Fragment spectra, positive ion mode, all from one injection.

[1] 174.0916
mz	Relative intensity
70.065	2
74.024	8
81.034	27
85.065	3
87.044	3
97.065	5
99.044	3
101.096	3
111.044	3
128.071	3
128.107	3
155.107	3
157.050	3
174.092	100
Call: Ion formula probably C11H12NO+. A better scan would help confirm this. Confidence 0.89. It comes off at 36 s.
Assigned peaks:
  m/z 70.065 C4H8N+
  m/z 81.034 C5H5O+
  m/z 85.065 C5H9O+
  m/z 97.065 C6H9O+
  m/z 174.092 precursor

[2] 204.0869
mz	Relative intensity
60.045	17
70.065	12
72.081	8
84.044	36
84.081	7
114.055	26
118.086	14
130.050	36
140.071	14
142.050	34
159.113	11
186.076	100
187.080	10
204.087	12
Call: Likely formula C8H13NO5 ([M+H]+, ion C8H14NO5+). Confidence 0.85. It comes off at 20 s.
Assigned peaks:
  m/z 60.045 C2H6NO+
  m/z 70.065 C4H8N+
  m/z 72.081 C4H10N+
  m/z 84.044 C4H6NO+
  m/z 84.081 C5H10N+
  m/z 114.055 C5H8NO2+
  m/z 118.086 C5H12NO2+
  m/z 130.050 C5H8NO3+
  m/z 140.071 C7H10NO2+
  m/z 142.050 C6H8NO3+
  m/z 186.076 C8H12NO4+
  m/z 204.087 precursor

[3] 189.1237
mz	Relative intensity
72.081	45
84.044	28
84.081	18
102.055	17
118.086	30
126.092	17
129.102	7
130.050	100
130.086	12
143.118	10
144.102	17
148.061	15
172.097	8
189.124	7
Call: Likely formula C8H16N2O3 ([M+H]+, ion C8H17N2O3+). Confidence 0.76. It comes off at 19 s.
Assigned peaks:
  m/z 72.081 C4H10N+
  m/z 84.044 C4H6NO+
  m/z 84.081 C5H10N+
  m/z 102.055 C4H8NO2+
  m/z 118.086 C5H12NO2+
  m/z 126.092 C7H12NO+
  m/z 129.102 C6H13N2O+
  m/z 130.050 C5H8NO3+
  m/z 130.086 C6H12NO2+
  m/z 143.118 C7H15N2O+
  m/z 144.102 C7H14NO2+
  m/z 172.097 C8H14NO3+
  m/z 189.124 precursor

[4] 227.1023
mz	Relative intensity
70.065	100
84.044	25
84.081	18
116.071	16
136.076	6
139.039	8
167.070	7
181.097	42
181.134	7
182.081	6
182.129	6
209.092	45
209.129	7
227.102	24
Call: Likely Cyclo(Pro-Glu), O=C(O)CCC1NC(=O)C2CCCN2C1=O or a close isomer (C10H14N2O4, [M+H]+). Confidence 0.72. It comes off at 30 s.
Assigned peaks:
  m/z 70.065 C4H8N+
  m/z 84.044 C4H6NO+
  m/z 84.081 C5H10N+
  m/z 116.071 C5H10NO2+
  m/z 136.076 C8H10NO+
  m/z 139.039 C7H7O3+
  m/z 167.070 C9H11O3+
  m/z 181.097 C9H13N2O2+
  m/z 182.081 C9H12NO3+
  m/z 209.092 C10H13N2O3+
  m/z 227.102 precursor
Possible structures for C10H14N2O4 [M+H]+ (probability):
  Cyclo(Pro-Glu), O=C(O)CCC1NC(=O)C2CCCN2C1=O (72%)
  none of these (28%)

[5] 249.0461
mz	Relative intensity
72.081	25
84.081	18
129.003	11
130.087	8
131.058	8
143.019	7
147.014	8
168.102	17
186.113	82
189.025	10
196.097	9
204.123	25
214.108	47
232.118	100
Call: Precursor loses C2H4O2 to 189.025. It comes off at 19 s.

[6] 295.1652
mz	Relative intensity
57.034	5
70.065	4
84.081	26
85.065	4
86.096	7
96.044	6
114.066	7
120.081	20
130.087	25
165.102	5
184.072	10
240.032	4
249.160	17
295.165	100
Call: Precursor loses CH2O2 to 249.160. Tentative formulas, best first: C15H23N2O4+, score 0.85. The first would be C15H22N2O4 as [M+H]+. Under C15H23N2O4+: peaks explained: 249.160 C14H21N2O2+, 165.102 C9H13N2O+, 130.087 C6H12NO2+, 120.081 C8H10N+, 96.044 C5H6NO+, 86.096 C5H12N+, 85.065 C5H9O+, 84.081 C5H10N+, 70.065 C4H8N+, 57.034 C3H5O+. It comes off at 37 s.

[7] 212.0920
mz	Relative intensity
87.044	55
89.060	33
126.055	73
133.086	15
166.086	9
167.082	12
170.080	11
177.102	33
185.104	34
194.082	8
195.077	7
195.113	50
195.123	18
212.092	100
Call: Ion formula probably C10H14NO4+. It comes off at 31 s.

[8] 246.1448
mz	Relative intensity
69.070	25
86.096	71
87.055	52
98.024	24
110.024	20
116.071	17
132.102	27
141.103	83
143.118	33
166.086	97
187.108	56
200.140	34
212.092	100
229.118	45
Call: Likely formula C10H19N3O4 ([M+H]+, ion C10H20N3O4+). Confidence 0.97. It comes off at 32 s.
Assigned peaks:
  m/z 69.070 C5H9+
  m/z 86.096 C5H12N+
  m/z 87.055 C3H7N2O+
  m/z 98.024 C4H4NO2+
  m/z 110.024 C5H4NO2+
  m/z 116.071 C5H10NO2+
  m/z 132.102 C6H14NO2+
  m/z 141.103 C7H13N2O+
  m/z 143.118 C7H15N2O+
  m/z 166.086 C9H12NO2+
  m/z 187.108 C8H15N2O3+
  m/z 200.140 C9H18N3O2+
  m/z 229.118 C10H17N2O4+
Possible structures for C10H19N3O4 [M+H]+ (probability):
  Asparaginyl-Isoleucine, CCC(C)C(NC(=O)C(N)CC(N)=O)C(=O)O (18%)
  Asn-Leu, CC(C)CC(NC(=O)C(N)CC(N)=O)C(=O)O (4%)
  none of these (78%)

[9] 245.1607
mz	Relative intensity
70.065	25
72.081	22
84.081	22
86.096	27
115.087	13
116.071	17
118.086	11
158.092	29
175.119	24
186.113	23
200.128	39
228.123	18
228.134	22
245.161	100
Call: [M+H]+ of C10H20N4O3; a weak lead is C4:0 N-Acyl Arginine, CCCC(=O)NC(CCCNC(=N)N)C(=O)O or something close to it. This structure is predicted, not taken from a compound database. Class: Carboxylic acids and derivatives. Confidence 0.74. It comes off at 27 s.
Assigned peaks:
  m/z 70.065 C4H8N+
  m/z 72.081 C4H10N+
  m/z 84.081 C5H10N+
  m/z 86.096 C5H12N+
  m/z 115.087 C5H11N2O+
  m/z 116.071 C5H10NO2+
  m/z 118.086 C5H12NO2+
  m/z 158.092 C6H12N3O2+
  m/z 175.119 C6H15N4O2+
  m/z 186.113 C9H16NO3+
  m/z 228.134 C10H18N3O3+
  m/z 245.161 precursor
Possible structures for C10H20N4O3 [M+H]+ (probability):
  C4:0 N-Acyl Arginine, CCCC(=O)NC(CCCNC(=N)N)C(=O)O (in silico) (74%)
  none of these (26%)

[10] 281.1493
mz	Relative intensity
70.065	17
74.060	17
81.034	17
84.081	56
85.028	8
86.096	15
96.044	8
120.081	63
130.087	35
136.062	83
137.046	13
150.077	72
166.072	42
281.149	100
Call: Composition C14H21N2O4+; not identified further. A better scan would help confirm this. Confidence 0.93. It comes off at 28 s.
Assigned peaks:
  m/z 70.065 C4H8N+
  m/z 74.060 C3H8NO+
  m/z 81.034 C5H5O+
  m/z 84.081 C5H10N+
  m/z 85.028 C4H5O2+
  m/z 86.096 C5H12N+
  m/z 96.044 C5H6NO+
  m/z 120.081 C8H10N+
  m/z 130.087 C6H12NO2+
  m/z 281.149 precursor

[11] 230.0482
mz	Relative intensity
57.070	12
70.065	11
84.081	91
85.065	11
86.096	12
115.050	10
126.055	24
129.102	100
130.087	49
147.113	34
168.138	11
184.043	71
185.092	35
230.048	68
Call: Likely formula C9H11NO4S ([M+H]+, ion C9H12NO4S+). A better scan would help confirm this. Confidence 0.74. It comes off at 35 s.
Assigned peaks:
  m/z 57.070 C4H9+
  m/z 70.065 C4H8N+
  m/z 84.081 C5H10N+
  m/z 85.065 C5H9O+
  m/z 126.055 C6H8NO2+
  m/z 130.087 C6H12NO2+
  m/z 184.043 C8H10NO2S+
  m/z 230.048 precursor
Possible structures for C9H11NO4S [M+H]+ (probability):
  CC1=C(C)C(=O)N(C(CS)C(=O)O)C1=O (in silico) (6%)
  CC1=C(O)C(=O)C2(C)SCC(C(=O)O)N12 (4%)
  none of these (90%)

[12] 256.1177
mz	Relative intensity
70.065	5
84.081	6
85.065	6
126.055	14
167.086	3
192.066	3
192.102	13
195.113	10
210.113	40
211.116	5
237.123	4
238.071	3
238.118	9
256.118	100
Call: Likely formula C12H17NO5 ([M+H]+, ion C12H18NO5+). Class: Carboxylic acids and derivatives. Confidence 0.89. It comes off at 32 s.
Assigned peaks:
  m/z 70.065 C4H8N+
  m/z 84.081 C5H10N+
  m/z 85.065 C5H9O+
  m/z 126.055 C6H8NO2+
  m/z 192.066 C10H10NO3+
  m/z 192.102 C11H14NO2+
  m/z 210.113 C11H16NO3+
  m/z 256.118 precursor

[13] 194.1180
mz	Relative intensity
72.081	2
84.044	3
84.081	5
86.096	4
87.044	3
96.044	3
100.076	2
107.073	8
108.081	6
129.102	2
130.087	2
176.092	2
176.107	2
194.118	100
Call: Likely formula C11H15NO2 ([M+H]+, ion C11H16NO2+). Confidence 0.74. It comes off at 19 s.
Assigned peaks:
  m/z 72.081 C4H10N+
  m/z 84.044 C4H6NO+
  m/z 84.081 C5H10N+
  m/z 86.096 C5H12N+
  m/z 87.044 C4H7O2+
  m/z 96.044 C5H6NO+
  m/z 100.076 C5H10NO+
  m/z 107.073 C7H9N+•
  m/z 108.081 C7H10N+
  m/z 130.087 C6H12NO2+
  m/z 176.107 C11H14NO+
  m/z 194.118 precursor

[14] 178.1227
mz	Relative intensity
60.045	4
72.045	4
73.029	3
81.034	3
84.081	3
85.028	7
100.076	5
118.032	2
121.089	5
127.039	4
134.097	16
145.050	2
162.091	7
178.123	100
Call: Precursor loses C6H6 to 100.076. Low-mass fragments fit 162.091 C10H12NO+, 134.097 C9H12N+, 100.076 C5H10NO+, 84.081 C5H10N+, 81.034 C5H5O+, 72.045 C3H6NO+, 60.045 C2H6NO+. It comes off at 31 s.

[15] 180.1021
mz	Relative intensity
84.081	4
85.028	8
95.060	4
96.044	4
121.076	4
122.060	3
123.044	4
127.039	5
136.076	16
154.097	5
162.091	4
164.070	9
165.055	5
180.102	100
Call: Precursor loses H2O to 162.091. Tentative formulas, best first: C10H14NO2+, score 0.80. The first would be C10H13NO2 as [M+H]+. Under C10H14NO2+: fragments: 164.070 C9H10NO2+, 162.091 C10H12NO+, 136.076 C8H10NO+, 123.044 C7H7O2+, 122.060 C7H8NO+, 96.044 C5H6NO+, 85.028 C4H5O2+, 84.081 C5H10N+. It comes off at 28 s.

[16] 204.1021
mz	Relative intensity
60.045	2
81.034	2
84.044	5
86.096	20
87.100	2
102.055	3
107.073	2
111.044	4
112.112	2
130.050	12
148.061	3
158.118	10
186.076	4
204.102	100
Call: Ion formula probably C12H14NO2+. A better scan would help confirm this. It comes off at 24 s.

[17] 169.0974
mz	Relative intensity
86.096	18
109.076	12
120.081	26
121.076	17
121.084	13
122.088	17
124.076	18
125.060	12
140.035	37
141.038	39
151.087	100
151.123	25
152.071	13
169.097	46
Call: Likely formula C8H12N2O2 ([M+H]+, ion C8H13N2O2+). Confidence 0.80. It comes off at 33 s.
Assigned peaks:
  m/z 86.096 C5H12N+
  m/z 109.076 C6H9N2+
  m/z 121.076 C7H9N2+
  m/z 124.076 C7H10NO+
  m/z 125.060 C7H9O2+
  m/z 151.087 C8H11N2O+
  m/z 152.071 C8H10NO2+
  m/z 169.097 precursor

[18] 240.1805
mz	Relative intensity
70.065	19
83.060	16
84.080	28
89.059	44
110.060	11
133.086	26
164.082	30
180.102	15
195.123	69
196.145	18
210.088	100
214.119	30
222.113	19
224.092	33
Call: Composition C10H26NO5+; not identified further. A better scan would help confirm this. Much of the strong signal is not assigned to this ion. It comes off at 34 s.

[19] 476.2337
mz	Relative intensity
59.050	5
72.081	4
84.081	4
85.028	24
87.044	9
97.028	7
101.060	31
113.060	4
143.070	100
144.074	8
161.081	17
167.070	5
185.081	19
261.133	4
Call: Likely formula C18H34O13 ([M+NH4]+, ion C18H38NO13+). Confidence 0.81. It comes off at 28 s.
Assigned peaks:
  m/z 59.050 C3H7O+
  m/z 85.028 C4H5O2+
  m/z 87.044 C4H7O2+
  m/z 97.028 C5H5O2+
  m/z 101.060 C5H9O2+
  m/z 113.060 C6H9O2+
  m/z 143.070 C7H11O3+
  m/z 161.081 C7H13O4+
  m/z 167.070 C9H11O3+
  m/z 185.081 C9H13O4+

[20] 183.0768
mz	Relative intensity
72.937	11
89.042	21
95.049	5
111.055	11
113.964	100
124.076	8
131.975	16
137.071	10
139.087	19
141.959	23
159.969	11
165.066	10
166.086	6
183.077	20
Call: Ion formula probably C8H11N2O3+. The call may need more than this one scan. Much of the strong signal is not assigned to this ion. It comes off at 37 s.

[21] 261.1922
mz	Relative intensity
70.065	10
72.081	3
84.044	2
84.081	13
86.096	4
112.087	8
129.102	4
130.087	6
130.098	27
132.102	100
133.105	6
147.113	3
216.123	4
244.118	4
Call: Low-mass fragments fit 132.102 C6H14NO2+, 130.098 C5H12N3O+, 130.087 C6H12NO2+, 112.087 C5H10N3+, 84.081 C5H10N+, 70.065 C4H8N+. Tentative formulas, best first: C11H25N4O3+, score 0.41. It comes off at 18 s.

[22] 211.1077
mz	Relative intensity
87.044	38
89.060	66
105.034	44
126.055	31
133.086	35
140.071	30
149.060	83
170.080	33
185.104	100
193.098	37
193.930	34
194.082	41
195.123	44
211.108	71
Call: Composition C10H15N2O3+; not identified further. A better scan would help confirm this. Confidence 0.97. It comes off at 37 s.
Assigned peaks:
  m/z 87.044 C4H7O2+
  m/z 89.060 C4H9O2+
  m/z 105.034 C7H5O+
  m/z 126.055 C6H8NO2+
  m/z 133.086 C6H13O3+
  m/z 140.071 C7H10NO2+
  m/z 149.060 C9H9O2+
  m/z 193.098 C10H13N2O2+
  m/z 194.082 C10H12NO3+
  m/z 211.108 precursor

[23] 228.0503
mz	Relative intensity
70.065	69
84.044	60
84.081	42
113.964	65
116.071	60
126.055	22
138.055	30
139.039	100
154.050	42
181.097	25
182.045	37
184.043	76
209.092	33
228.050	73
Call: Likely formula C9H9NO6 ([M+H]+, ion C9H10NO6+). It comes off at 36 s.

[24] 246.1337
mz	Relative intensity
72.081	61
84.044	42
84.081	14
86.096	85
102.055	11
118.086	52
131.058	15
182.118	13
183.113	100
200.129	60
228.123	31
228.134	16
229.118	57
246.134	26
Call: Composition C11H20NO5+; not identified further. Class: Carboxylic acids and derivatives. Confidence 0.95. It comes off at 24 s.
Assigned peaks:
  m/z 72.081 C4H10N+
  m/z 84.044 C4H6NO+
  m/z 84.081 C5H10N+
  m/z 86.096 C5H12N+
  m/z 102.055 C4H8NO2+
  m/z 118.086 C5H12NO2+
  m/z 182.118 C10H16NO2+
  m/z 200.129 C10H18NO3+
  m/z 228.123 C11H18NO4+
  m/z 246.134 precursor

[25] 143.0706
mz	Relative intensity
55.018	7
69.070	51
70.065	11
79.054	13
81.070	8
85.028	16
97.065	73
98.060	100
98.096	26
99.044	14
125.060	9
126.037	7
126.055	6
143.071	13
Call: Precursor loses CH2O2 to 97.065, CH2O2 + H2O to 79.054, C2H2O3 to 69.070. Low-mass fragments fit 125.060 C7H9O2+, 99.044 C5H7O2+, 98.060 C5H8NO+, 97.065 C6H9O+, 85.028 C4H5O2+, 81.070 C6H9+, 79.054 C6H7+, 70.065 C4H8N+, 69.070 C5H9+, 55.018 C3H3O+. It comes off at 26 s.

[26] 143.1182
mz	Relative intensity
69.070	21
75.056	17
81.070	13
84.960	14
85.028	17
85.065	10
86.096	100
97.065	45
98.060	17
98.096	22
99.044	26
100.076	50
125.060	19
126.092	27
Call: Likely formula C7H14N2O ([M+H]+, ion C7H15N2O+). Confidence 0.75. It comes off at 35 s.
Assigned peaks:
  m/z 69.070 C5H9+
  m/z 75.056 C2H7N2O+
  m/z 81.070 C6H9+
  m/z 85.065 C5H9O+
  m/z 86.096 C5H12N+
  m/z 97.065 C6H9O+
  m/z 98.060 C5H8NO+
  m/z 98.096 C6H12N+
  m/z 100.076 C5H10NO+
  m/z 126.092 C7H12NO+

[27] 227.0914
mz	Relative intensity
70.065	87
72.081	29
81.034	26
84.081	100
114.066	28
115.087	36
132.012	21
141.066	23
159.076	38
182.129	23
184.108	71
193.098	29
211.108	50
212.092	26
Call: Precursor loses C6H10O4 to 81.034. Low-mass fragments fit 159.076 C6H11N2O3+, 115.087 C5H11N2O+, 84.081 C5H10N+, 81.034 C5H5O+, 72.081 C4H10N+, 70.065 C4H8N+. It comes off at 26 s.

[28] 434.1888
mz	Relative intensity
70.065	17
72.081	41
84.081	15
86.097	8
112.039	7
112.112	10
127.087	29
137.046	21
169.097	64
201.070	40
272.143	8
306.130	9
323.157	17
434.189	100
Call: Likely formula C17H31N5O4S2 ([M+H]+, ion C17H32N5O4S2+). Confidence 0.86. It comes off at 25 s.
Assigned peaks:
  m/z 70.065 C4H8N+
  m/z 72.081 C4H10N+
  m/z 84.081 C5H10N+
  m/z 86.097 C5H12N+
  m/z 112.039 C5H6NO2+
  m/z 112.112 C7H14N+
  m/z 127.087 C6H11N2O+
  m/z 169.097 C8H13N2O2+
  m/z 272.143 C12H22N3O2S+
  m/z 306.130 C12H24N3O2S2+
  m/z 323.157 C12H27N4O2S2+
  m/z 434.189 precursor

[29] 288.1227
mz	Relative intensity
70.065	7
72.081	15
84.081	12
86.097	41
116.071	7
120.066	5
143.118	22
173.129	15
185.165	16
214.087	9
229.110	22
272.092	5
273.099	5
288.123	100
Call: Ion formula probably C16H18NO4+. Confidence 0.59. It comes off at 35 s.
Assigned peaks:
  m/z 70.065 C4H8N+
  m/z 72.081 C4H10N+
  m/z 84.081 C5H10N+
  m/z 86.097 C5H12N+
  m/z 116.071 C5H10NO2+
  m/z 120.066 C4H10NO3+
  m/z 214.087 C13H12NO2+
  m/z 229.110 C14H15NO2+•
  m/z 272.092 C15H14NO4+
  m/z 273.099 C15H15NO4+•
  m/z 288.123 precursor

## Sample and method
Organism or sample type: Homo sapiens
Mass spectrometer: Q Exactive
Study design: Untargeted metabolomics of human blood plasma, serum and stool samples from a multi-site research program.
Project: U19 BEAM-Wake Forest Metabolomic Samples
